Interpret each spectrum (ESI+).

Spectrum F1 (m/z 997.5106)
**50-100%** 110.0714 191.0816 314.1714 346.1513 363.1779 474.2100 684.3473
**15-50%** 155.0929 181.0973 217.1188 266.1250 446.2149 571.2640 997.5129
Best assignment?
Likely formula C46H68N12O13 ([M+H]+, ion C46H69N12O13+). Elutes at 2.1 min.
Peak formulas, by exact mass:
- 110.0714 C5H8N3+
- 155.0929 C6H11N4O+
- 181.0973 C9H13N2O2+
- 191.0816 C10H11N2O2+
- 217.1188 C9H17N2O4+
- 266.1250 C11H16N5O3+
- 997.5129 precursor

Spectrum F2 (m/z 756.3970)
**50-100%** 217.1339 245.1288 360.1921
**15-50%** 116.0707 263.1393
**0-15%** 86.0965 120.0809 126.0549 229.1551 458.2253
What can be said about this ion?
Small ions: 120.0809 C8H10N+, 116.0707 C5H10NO2+. Elutes at 2.1 min.

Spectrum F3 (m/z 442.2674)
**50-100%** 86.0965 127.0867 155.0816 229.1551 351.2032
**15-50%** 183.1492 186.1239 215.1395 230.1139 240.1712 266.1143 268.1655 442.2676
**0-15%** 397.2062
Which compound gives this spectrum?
Likely formula C20H35N5O6 ([M+H]+, ion C20H36N5O6+). This scan alone may not settle the call. Elutes at 2.1 min.
Peak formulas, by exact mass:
- 86.0965 C5H12N+
- 127.0867 C6H11N2O+
- 155.0816 C7H11N2O2+
- 183.1492 C10H19N2O+
- 186.1239 C8H16N3O2+
- 215.1395 C10H19N2O3+
- 229.1551 C11H21N2O3+
- 230.1139 C9H16N3O4+
- 240.1712 C12H22N3O2+
- 266.1143 C12H16N3O4+
- 268.1655 C13H22N3O3+
- 351.2032 C17H27N4O4+ (C3H9NO2 lost)
- 442.2676 precursor

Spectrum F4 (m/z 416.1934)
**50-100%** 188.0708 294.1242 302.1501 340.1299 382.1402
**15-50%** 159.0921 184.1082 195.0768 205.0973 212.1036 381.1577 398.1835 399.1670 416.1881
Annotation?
Likely NC(=O)CC(N)C(=O)N1CCCC1C(=O)NC(Cc1c[nH]c2ccccc12)C(=O)O or a close isomer (C20H25N5O5, [M+H]+). Elutes at 2.1 min.
Peak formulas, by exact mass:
- 159.0921 C10H11N2+
- 184.1082 C8H14N3O2+
- 188.0708 C11H10NO2+
- 195.0768 C9H11N2O3+
- 205.0973 C11H13N2O2+
- 212.1036 C9H14N3O3+
- 294.1242 C17H16N3O2+
- 302.1501 C16H20N3O3+
- 340.1299 C18H18N3O4+ (C2H8N2O lost)
- 381.1577 C20H21N4O4+ (H2O + NH3 lost)
- 398.1835 C20H24N5O4+ (H2O lost)
- 399.1670 C20H23N4O5+ (NH3 lost)
Structure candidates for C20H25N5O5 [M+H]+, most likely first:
- NC(=O)CC(N)C(=O)N1CCCC1C(=O)NC(Cc1c[nH]c2ccccc12)C(=O)O 0.75
- none of these 0.25

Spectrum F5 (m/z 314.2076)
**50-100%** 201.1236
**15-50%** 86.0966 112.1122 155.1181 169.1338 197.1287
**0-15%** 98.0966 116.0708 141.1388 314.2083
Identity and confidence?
Likely formula C15H27N3O4 ([M+H]+, ion C15H28N3O4+). Class: Carboxylic acids and derivatives. Elutes at 2.1 min.
Peak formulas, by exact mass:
- 86.0966 C5H12N+
- 98.0966 C6H12N+
- 112.1122 C7H14N+
- 141.1388 C8H17N2+
- 155.1181 C8H15N2O+
- 169.1338 C9H17N2O+
- 197.1287 C10H17N2O2+
- 201.1236 C9H17N2O3+
- 314.2083 precursor

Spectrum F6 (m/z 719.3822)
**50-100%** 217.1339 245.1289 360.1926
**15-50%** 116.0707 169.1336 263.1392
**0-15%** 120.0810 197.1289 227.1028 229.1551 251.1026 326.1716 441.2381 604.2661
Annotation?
Possibly a dimer of the ion at 360.1926. Small ions: 120.0810 C8H10N+, 116.0707 C5H10NO2+. Elutes at 2.1 min.

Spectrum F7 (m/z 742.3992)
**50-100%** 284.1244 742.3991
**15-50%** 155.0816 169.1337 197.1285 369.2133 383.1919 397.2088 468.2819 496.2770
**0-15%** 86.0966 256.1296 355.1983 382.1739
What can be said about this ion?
Tentatively CCC(C)C(NC(=O)C(CCC(=O)O)NC(=O)CNC(=O)C1CCCN1C(=O)C(N)C(C)C)C(=O)NC(C(=O)NC(CCC(=O)O)C(=O)O)C(C)C or a related isomer (C33H55N7O12, [M+H]+). Elutes at 2.1 min.
Peak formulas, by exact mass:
- 86.0966 C5H12N+
- 155.0816 C7H11N2O2+
- 169.1337 C9H17N2O+
- 197.1285 C10H17N2O2+
- 256.1296 C11H18N3O4+
- 284.1244 C12H18N3O5+
- 742.3991 precursor
Structure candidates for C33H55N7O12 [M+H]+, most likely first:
- CCC(C)C(NC(=O)C(CCC(=O)O)NC(=O)CNC(=O)C1CCCN1C(=O)C(N)C(C)C)C(=O)NC(C(=O)NC(CCC(=O)O)C(=O)O)C(C)C 0.55
- CC(C)CC(NC(=O)C(CCC(=O)O)NC(=O)CNC(=O)C1CCCN1C(=O)C(N)C(C)C)C(=O)NC(C(=O)NC(CCC(=O)O)C(=O)O)C(C)C (in silico) 0.03
- none of these 0.42

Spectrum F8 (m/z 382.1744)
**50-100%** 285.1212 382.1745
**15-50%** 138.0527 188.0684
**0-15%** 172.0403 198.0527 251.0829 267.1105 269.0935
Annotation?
Likely Pro-Phe-Pro, O=C(NC(Cc1ccccc1)C(=O)N1CCCC1C(=O)O)C1CCCN1 or a close isomer (C19H25N3O4, [M+Na]+). Elutes at 2.1 min.
Peak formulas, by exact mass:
- 138.0527 C5H9NNaO2+
- 188.0684 C9H11NNaO2+
- 198.0527 C10H9NNaO2+
- 285.1212 C14H18N2NaO3+ (C5H7NO lost)
- 382.1745 precursor
Structure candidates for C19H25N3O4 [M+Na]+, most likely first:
- Pro-Phe-Pro, O=C(NC(Cc1ccccc1)C(=O)N1CCCC1C(=O)O)C1CCCN1 0.72
- Phe-Pro-Pro, NC(Cc1ccccc1)C(=O)N1CCCC1C(=O)N1CCCC1C(=O)O 0.06
- none of these 0.22

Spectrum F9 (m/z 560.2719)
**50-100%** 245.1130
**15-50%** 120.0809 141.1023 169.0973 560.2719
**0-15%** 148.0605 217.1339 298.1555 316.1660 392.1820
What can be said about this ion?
Likely CC(N)C(=O)N1CCCC1C(=O)NC(Cc1ccccc1)C(=O)N1CCCC1C(=O)NC(CCC(=O)O)C(=O)O or a close isomer (C27H37N5O8, [M+H]+). Elutes at 2.2 min.
Peak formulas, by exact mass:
- 120.0809 C8H10N+
- 141.1023 C7H13N2O+
- 169.0973 C8H13N2O2+
- 217.1339 C13H17N2O+
- 245.1130 C10H17N2O5+
- 316.1660 C17H22N3O3+
- 392.1820 C19H26N3O6+
- 560.2719 precursor
Structure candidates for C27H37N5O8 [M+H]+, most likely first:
- CC(N)C(=O)N1CCCC1C(=O)NC(Cc1ccccc1)C(=O)N1CCCC1C(=O)NC(CCC(=O)O)C(=O)O 0.77
- none of these 0.23

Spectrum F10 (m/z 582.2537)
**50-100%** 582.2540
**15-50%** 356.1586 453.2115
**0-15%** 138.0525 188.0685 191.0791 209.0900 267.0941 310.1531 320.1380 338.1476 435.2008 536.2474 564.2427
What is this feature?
Likely CC(N)C(=O)N1CCCC1C(=O)NC(Cc1ccccc1)C(=O)N1CCCC1C(=O)NC(CCC(=O)O)C(=O)O or a close isomer (C27H37N5O8, [M+Na]+). Elutes at 2.2 min.
Peak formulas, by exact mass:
- 188.0685 C9H11NNaO2+
- 209.0900 C8H14N2NaO3+
- 267.0941 C7H15N4O7+
- 310.1531 C16H21N3NaO2+
- 320.1380 C17H19N3NaO2+
- 356.1586 C17H23N3NaO4+
- 453.2115 C22H30N4NaO5+
- 536.2474 C26H35N5NaO6+ (CH2O2 lost)
- 564.2427 C27H35N5NaO7+ (H2O lost)
- 582.2540 precursor
Structure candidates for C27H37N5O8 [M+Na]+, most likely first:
- CC(N)C(=O)N1CCCC1C(=O)NC(Cc1ccccc1)C(=O)N1CCCC1C(=O)NC(CCC(=O)O)C(=O)O 0.74
- none of these 0.26

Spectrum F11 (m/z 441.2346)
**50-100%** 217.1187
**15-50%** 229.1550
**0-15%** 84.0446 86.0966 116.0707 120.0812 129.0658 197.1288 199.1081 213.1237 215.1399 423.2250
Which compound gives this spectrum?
Tentative composition C20H33N4O7+. This ion alone may not settle the call. Elutes at 2.2 min.
Peak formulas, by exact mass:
- 86.0966 C5H12N+
- 116.0707 C5H10NO2+
- 197.1288 C10H17N2O2+
- 199.1081 C9H15N2O3+
- 213.1237 C10H17N2O3+
- 217.1187 C9H17N2O4+
- 229.1550 C11H21N2O3+

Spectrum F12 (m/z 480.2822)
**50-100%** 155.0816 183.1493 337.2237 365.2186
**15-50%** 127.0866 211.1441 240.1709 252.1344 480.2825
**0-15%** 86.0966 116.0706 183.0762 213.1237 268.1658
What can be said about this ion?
Tentatively CCC(C)C(NC(=O)C1CCCN1C(=O)CNC(=O)C1CCCN1)C(=O)N1CCCC1C(=O)O or a related isomer (C23H37N5O6, [M+H]+). Elutes at 2.2 min.
Peak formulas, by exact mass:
- 86.0966 C5H12N+
- 116.0706 C5H10NO2+
- 127.0866 C6H11N2O+
- 155.0816 C7H11N2O2+
- 183.1493 C10H19N2O+
- 211.1441 C11H19N2O2+
- 213.1237 C10H17N2O3+
- 240.1709 C12H22N3O2+
- 252.1344 C12H18N3O3+
- 268.1658 C13H22N3O3+
- 337.2237 C17H29N4O3+
- 365.2186 C18H29N4O4+
- 480.2825 precursor
Structure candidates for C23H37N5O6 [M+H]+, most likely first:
- CCC(C)C(NC(=O)C1CCCN1C(=O)CNC(=O)C1CCCN1)C(=O)N1CCCC1C(=O)O 0.57
- CC(C)CC(NC(=O)C1CCCN1C(=O)CNC(=O)C1CCCN1)C(=O)N1CCCC1C(=O)O (in silico) 0.03
- none of these 0.40

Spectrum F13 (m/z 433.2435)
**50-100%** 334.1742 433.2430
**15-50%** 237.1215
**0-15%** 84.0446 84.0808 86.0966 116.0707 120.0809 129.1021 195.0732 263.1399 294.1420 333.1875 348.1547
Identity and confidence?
Likely formula C20H34N4O5 ([M+Na]+, ion C20H34N4NaO5+). Elutes at 2.2 min.
Peak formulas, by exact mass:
- 84.0808 C5H10N+
- 86.0966 C5H12N+
- 116.0707 C5H10NO2+
- 120.0809 C8H10N+
- 129.1021 C6H13N2O+
- 237.1215 C10H18N2NaO3+
- 294.1420 C12H21N3NaO4+
- 334.1742 C15H25N3NaO4+ (C5H9NO lost)
- 433.2430 precursor

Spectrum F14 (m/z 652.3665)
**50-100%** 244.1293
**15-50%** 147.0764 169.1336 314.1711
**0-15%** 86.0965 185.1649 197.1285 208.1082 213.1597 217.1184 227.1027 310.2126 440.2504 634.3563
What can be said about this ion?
Likely formula C30H49N7O9 ([M+H]+, ion C30H50N7O9+). Elutes at 2.2 min.
Peak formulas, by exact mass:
- 86.0965 C5H12N+
- 147.0764 C5H11N2O3+
- 169.1336 C9H17N2O+
- 185.1649 C10H21N2O+
- 197.1285 C10H17N2O2+
- 208.1082 C10H14N3O2+
- 213.1597 C11H21N2O2+
- 217.1184 C9H17N2O4+
- 227.1027 C10H15N2O4+
- 244.1293 C10H18N3O4+
- 310.2126 C16H28N3O3+
- 314.1711 C14H24N3O5+
- 440.2504 C20H34N5O6+
- 634.3563 C30H48N7O8+ (H2O lost)

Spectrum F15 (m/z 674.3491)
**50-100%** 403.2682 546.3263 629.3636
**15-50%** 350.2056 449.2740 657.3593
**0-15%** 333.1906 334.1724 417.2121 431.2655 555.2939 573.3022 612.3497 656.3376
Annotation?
Ion formula C32H48N7O9+; adduct and structure open. Elutes at 2.2 min.

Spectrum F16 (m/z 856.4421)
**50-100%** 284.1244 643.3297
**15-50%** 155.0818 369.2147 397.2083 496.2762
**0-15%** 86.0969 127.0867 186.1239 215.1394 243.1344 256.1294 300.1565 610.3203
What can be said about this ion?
Likely formula C37H61N9O14 ([M+H]+, ion C37H62N9O14+). Elutes at 2.2 min.
Peak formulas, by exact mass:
- 86.0969 C5H12N+
- 127.0867 C6H11N2O+
- 155.0818 C7H11N2O2+
- 186.1239 C8H16N3O2+
- 215.1394 C10H19N2O3+
- 243.1344 C11H19N2O4+
- 256.1294 C11H18N3O4+
- 284.1244 C12H18N3O5+
- 643.3297 C28H47N6O11+

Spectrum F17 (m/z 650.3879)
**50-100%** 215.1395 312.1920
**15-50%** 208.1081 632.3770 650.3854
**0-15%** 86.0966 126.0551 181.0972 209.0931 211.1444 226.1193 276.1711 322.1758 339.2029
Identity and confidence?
Mass differences fit H2O to 632.3770. Small ions: 126.0551 C6H8NO2+, 86.0966 C5H12N+. Elutes at 2.3 min.

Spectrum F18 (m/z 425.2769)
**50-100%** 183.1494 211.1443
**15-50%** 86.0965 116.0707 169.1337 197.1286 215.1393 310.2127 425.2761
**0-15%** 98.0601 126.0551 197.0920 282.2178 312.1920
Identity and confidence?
Likely formula C21H36N4O5 ([M+H]+, ion C21H37N4O5+). This scan alone may not settle the call. Elutes at 2.3 min.
Peak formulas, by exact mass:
- 86.0965 C5H12N+
- 98.0601 C5H8NO+
- 116.0707 C5H10NO2+
- 126.0551 C6H8NO2+
- 169.1337 C9H17N2O+
- 183.1494 C10H19N2O+
- 197.0920 C9H13N2O3+
- 197.1286 C10H17N2O2+
- 211.1443 C11H19N2O2+
- 215.1393 C10H19N2O3+
- 310.2127 C16H28N3O3+
- 312.1920 C15H26N3O4+
- 425.2761 precursor
Structure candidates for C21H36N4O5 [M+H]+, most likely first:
- CC(C)CC(N)C(=O)N1CCCC1C(=O)NC(C(=O)N1CCCC1C(=O)O)C(C)C (in silico) 0.12
- CCC(C)C(N)C(=O)N1CCCC1C(=O)NC(C(=O)N1CCCC1C(=O)O)C(C)C (in silico) 0.03
- none of these 0.85

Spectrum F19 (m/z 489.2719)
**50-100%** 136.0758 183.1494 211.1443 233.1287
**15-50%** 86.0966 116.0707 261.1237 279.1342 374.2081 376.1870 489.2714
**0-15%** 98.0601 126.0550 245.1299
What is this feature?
Tentatively CC(C)CC(N)C(=O)N1CCCC1C(=O)NC(Cc1ccc(O)cc1)C(=O)N1CCCC1C(=O)O or a related isomer (C25H36N4O6, [M+H]+). Elutes at 2.3 min.
Peak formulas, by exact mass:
- 86.0966 C5H12N+
- 98.0601 C5H8NO+
- 116.0707 C5H10NO2+
- 126.0550 C6H8NO2+
- 136.0758 C8H10NO+
- 183.1494 C10H19N2O+
- 211.1443 C11H19N2O2+
- 233.1287 C13H17N2O2+
- 245.1299 C14H17N2O2+
- 261.1237 C14H17N2O3+
- 279.1342 C14H19N2O4+
- 374.2081 C20H28N3O4+
- 376.1870 C19H26N3O5+
- 489.2714 precursor
Structure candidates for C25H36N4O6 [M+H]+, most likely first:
- CC(C)CC(N)C(=O)N1CCCC1C(=O)NC(Cc1ccc(O)cc1)C(=O)N1CCCC1C(=O)O 0.34
- CCC(C)C(N)C(=O)N1CCCC1C(=O)NC(Cc1ccc(O)cc1)C(=O)N1CCCC1C(=O)O (in silico) 0.06
- none of these 0.60

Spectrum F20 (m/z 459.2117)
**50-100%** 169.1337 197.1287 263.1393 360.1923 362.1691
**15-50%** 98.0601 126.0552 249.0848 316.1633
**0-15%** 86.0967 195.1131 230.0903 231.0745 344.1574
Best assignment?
Small ions: 169.1337 C9H17N2O+, 126.0552 C6H8NO2+, 98.0601 C5H8NO+, 86.0967 C5H12N+. Elutes at 2.4 min.

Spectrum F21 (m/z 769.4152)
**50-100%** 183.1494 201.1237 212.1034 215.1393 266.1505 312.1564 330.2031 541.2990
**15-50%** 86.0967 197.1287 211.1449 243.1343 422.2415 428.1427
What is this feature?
Small ions: 86.0967 C5H12N+. Commonly read as 86.0967 (leucine or isoleucine immonium), though other structures fit. Elutes at 2.4 min.

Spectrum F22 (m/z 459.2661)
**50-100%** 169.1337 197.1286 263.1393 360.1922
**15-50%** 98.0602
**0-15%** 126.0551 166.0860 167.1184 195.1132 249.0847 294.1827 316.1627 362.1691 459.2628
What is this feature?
Small ions: 169.1337 C9H17N2O+, 126.0551 C6H8NO2+, 98.0602 C5H8NO+. Elutes at 2.4 min.

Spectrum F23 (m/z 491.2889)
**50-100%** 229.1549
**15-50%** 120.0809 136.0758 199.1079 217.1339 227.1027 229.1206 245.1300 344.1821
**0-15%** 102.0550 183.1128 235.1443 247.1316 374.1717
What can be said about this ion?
Tentative composition C25H39N4O6+. Elutes at 2.4 min.
Peak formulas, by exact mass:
- 102.0550 C4H8NO2+
- 120.0809 C8H10N+
- 136.0758 C8H10NO+
- 183.1128 C9H15N2O2+
- 199.1079 C9H15N2O3+
- 217.1339 C13H17N2O+
- 227.1027 C10H15N2O4+
- 229.1206 C13H15N3O+•
- 229.1549 C11H21N2O3+
- 235.1443 C13H19N2O2+
- 344.1821 C15H26N3O6+
- 374.1717 C19H24N3O5+

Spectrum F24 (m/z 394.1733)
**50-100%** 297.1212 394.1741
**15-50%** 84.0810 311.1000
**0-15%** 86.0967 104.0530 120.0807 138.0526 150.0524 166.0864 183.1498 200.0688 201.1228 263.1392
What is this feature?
Likely formula C20H25N3O4 ([M+Na]+, ion C20H25N3NaO4+). Elutes at 2.5 min.
Peak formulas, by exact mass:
- 84.0810 C5H10N+
- 86.0967 C5H12N+
- 120.0807 C8H10N+
- 138.0526 C5H9NNaO2+
- 150.0524 C6H9NNaO2+
- 200.0688 C10H11NNaO2+
- 263.1392 C14H19N2O3+
- 297.1212 C15H18N2NaO3+ (C5H7NO lost)
- 311.1000 C15H16N2NaO4+ (C5H9N lost)
- 394.1741 precursor

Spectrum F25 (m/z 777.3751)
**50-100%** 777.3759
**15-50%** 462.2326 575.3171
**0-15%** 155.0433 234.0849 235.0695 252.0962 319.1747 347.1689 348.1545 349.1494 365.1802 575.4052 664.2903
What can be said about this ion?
Likely formula C33H54N8O12 ([M+Na]+, ion C33H54N8NaO12+). Elutes at 2.5 min.
Peak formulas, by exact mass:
- 234.0849 C9H13N3NaO3+
- 664.2903 C27H43N7NaO11+
- 777.3759 precursor

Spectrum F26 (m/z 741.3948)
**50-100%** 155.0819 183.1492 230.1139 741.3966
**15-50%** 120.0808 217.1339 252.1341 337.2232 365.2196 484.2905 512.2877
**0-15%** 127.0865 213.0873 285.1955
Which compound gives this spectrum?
Likely formula C36H52N8O9 ([M+H]+, ion C36H53N8O9+). Elutes at 2.5 min.
Peak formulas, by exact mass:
- 120.0808 C8H10N+
- 127.0865 C6H11N2O+
- 155.0819 C7H11N2O2+
- 183.1492 C10H19N2O+
- 213.0873 C9H13N2O4+
- 217.1339 C13H17N2O+
- 230.1139 C9H16N3O4+
- 252.1341 C12H18N3O3+
- 741.3966 precursor
Structure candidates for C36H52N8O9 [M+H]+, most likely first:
- CCC(C)C(NC(=O)C1CCCN1C(=O)CNC(=O)C1CCCN1C(=O)C(N)Cc1ccccc1)C(=O)N1CCCC1C(=O)NC(CC(N)=O)C(=O)O 0.47
- none of these 0.53

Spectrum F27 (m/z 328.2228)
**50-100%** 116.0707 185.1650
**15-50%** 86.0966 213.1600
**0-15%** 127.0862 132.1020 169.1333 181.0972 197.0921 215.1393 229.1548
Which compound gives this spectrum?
Tentatively Leu-Val-Pro, CC(C)CC(N)C(=O)NC(C(=O)N1CCCC1C(=O)O)C(C)C or a related isomer (C16H29N3O4, [M+H]+). Class: Carboxylic acids and derivatives. Elutes at 2.5 min.
Peak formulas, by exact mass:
- 86.0966 C5H12N+
- 116.0707 C5H10NO2+
- 185.1650 C10H21N2O+
- 197.0921 C9H13N2O3+
- 213.1600 C11H21N2O2+
- 229.1548 C11H21N2O3+ (C5H9NO lost)
Structure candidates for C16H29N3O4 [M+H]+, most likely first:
- Ile-Val-Pro, CCC(C)C(N)C(=O)NC(C(=O)N1CCCC1C(=O)O)C(C)C 0.10
- Val-Ile-Pro, CCC(C)C(NC(=O)C(N)C(C)C)C(=O)N1CCCC1C(=O)O 0.08
- Leu-Val-Pro, CC(C)CC(N)C(=O)NC(C(=O)N1CCCC1C(=O)O)C(C)C 0.06
- Val-Leu-Pro, CC(C)CC(NC(=O)C(N)C(C)C)C(=O)N1CCCC1C(=O)O 0.04
- none of these 0.72

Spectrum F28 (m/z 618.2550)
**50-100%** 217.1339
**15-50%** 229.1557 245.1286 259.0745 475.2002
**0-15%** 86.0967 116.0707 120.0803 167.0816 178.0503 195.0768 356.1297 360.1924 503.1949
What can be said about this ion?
Small ions: 167.0816 C8H11N2O2+, 116.0707 C5H10NO2+, 86.0967 C5H12N+. Elutes at 2.5 min.

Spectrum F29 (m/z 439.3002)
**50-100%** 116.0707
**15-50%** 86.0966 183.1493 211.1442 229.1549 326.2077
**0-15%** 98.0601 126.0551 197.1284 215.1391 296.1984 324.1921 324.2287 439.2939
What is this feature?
Small ions: 116.0707 C5H10NO2+, 98.0601 C5H8NO+, 86.0966 C5H12N+. Commonly read as 86.0966 (leucine or isoleucine immonium), though other structures fit. Candidate ion formulas, none certain: C24H43N2O3S+, score 0.14. Elutes at 2.5 min.

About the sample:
Organism: Bacillus subtilis
Instrument: Q Exactive
Study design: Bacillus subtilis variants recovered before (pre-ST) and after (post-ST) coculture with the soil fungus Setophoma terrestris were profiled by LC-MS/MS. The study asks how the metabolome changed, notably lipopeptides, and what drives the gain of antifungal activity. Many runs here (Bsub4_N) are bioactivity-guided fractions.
Data set: Bacillus-Fungus interaction IV
MassIVE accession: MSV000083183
